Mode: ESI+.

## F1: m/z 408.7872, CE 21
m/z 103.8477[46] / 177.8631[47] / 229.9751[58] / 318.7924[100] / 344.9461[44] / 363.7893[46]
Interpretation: Likely inorganic or metal-containing ion. Elutes at 1411 s.

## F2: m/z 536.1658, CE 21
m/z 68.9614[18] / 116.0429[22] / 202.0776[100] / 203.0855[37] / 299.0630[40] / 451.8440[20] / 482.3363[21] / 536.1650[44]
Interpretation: Likely siloxane background ion. A better scan would help confirm this. Elutes at 1443 s.

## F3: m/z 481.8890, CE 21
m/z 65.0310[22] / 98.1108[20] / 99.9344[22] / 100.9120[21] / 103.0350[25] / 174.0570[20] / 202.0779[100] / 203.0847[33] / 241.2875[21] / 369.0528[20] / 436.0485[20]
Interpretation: Likely inorganic or metal-containing ion. A better scan would help confirm this. Elutes at 1456 s.

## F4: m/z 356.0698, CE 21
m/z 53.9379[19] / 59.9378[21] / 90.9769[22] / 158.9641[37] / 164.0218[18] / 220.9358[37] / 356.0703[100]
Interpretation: Likely inorganic or metal-containing ion. Elutes at 1462 s.

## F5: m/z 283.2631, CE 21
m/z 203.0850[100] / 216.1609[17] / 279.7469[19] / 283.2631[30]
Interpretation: Tentative composition C18H35O2+. Some main peaks are unassigned, so the spectrum may be mixed. The spectrum may be mixed. Elutes at 1465 s.

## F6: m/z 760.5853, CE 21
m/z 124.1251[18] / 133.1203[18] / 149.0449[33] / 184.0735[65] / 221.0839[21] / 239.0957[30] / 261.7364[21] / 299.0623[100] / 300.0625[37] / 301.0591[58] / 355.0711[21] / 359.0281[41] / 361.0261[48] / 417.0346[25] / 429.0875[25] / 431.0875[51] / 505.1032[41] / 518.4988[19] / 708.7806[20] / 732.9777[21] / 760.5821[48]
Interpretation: Tentative composition C42H83NO8P+. The spectrum may be mixed. Elutes at 1482 s.

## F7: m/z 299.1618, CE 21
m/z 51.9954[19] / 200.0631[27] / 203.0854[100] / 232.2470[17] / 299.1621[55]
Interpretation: Tentative composition C17H24NaO3+. This ion alone may not settle the call. Some main peaks are unassigned, so the spectrum may be mixed. Elutes at 1489 s.

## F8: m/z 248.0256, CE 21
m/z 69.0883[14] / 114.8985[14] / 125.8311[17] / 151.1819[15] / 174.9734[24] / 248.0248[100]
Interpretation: Likely inorganic or metal-containing ion. Elutes at 1513 s.

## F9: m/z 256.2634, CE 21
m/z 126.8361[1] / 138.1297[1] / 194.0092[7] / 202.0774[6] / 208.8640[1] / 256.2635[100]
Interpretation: Tentative composition C16H34NO+. Elutes at 1530 s.

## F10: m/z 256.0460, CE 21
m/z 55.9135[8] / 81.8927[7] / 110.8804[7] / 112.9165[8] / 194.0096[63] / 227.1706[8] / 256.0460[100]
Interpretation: Tentative formulas, best first: C11H14NO2S2+, score 0.20. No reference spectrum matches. The spectrum may be mixed. Elutes at 1537 s.

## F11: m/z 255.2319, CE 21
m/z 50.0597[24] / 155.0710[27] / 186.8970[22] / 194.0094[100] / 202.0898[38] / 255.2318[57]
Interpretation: Tentative composition C16H31O2+. Some main peaks are unassigned, so the spectrum may be mixed. Elutes at 1540 s.

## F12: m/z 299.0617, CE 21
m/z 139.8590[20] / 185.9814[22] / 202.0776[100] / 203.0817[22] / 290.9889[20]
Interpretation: Tentative composition C20H12OP+. May be an in-source fragment. The spectrum may be mixed. Elutes at 1543 s.

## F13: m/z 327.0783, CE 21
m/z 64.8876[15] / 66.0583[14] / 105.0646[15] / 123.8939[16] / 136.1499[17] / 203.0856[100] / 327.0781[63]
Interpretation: Tentative formulas, best first: C18H16O4P+, score 0.10. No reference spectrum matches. Elutes at 1549 s.

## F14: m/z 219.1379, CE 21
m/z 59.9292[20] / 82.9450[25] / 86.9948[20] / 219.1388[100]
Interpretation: Tentative composition C14H19O2+. Elutes at 1571 s.

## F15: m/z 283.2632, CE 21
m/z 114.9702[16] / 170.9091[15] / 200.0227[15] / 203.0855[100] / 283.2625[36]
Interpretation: Tentative composition C18H35O2+. Some main peaks are unassigned, so the spectrum may be mixed. Elutes at 1575 s.

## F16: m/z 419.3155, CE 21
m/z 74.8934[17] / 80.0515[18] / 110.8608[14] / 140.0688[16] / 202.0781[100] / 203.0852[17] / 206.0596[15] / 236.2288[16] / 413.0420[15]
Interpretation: Tentative formulas, best first: C26H43O4+, score 0.36. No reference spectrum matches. Elutes at 1581 s.

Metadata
Source: Homo sapiens; human cytomegalovirus
Mass spectrometer: Thermo Orbitrap Exploris 240
Preparation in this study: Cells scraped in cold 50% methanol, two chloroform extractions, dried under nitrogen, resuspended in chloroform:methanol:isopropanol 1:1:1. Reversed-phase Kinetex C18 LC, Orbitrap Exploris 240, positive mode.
Material: cultured primary fibroblast cells
Method: positive mode, reversed phase C18
Dose: 100 ug/mL
Time: 72 hours post infection
Treatment: HCMV infection with phosphonoacetic acid
Strain: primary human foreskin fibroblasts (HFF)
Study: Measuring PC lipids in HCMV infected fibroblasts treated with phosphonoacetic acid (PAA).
